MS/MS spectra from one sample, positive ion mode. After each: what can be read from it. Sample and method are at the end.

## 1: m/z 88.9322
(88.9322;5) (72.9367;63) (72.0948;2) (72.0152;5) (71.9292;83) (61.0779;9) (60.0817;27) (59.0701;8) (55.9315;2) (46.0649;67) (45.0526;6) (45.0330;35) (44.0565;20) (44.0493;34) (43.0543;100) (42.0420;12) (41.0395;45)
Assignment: Probably not a sample metabolite as such: iron adduct ion, FeHO2+.

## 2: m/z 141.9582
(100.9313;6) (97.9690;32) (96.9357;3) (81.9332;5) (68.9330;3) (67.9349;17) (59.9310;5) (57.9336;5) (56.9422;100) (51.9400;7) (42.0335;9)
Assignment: Likely inorganic or metal-containing ion.

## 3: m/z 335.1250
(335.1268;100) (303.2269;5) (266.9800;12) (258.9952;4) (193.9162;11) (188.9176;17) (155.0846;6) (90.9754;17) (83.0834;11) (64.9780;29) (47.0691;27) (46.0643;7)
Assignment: Small ions: 155.0846 C12H11+, 46.0643 C2H8N+.

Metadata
Organism: Homo sapiens
MS platform: 6545 Q-TOF LC/MS
Title: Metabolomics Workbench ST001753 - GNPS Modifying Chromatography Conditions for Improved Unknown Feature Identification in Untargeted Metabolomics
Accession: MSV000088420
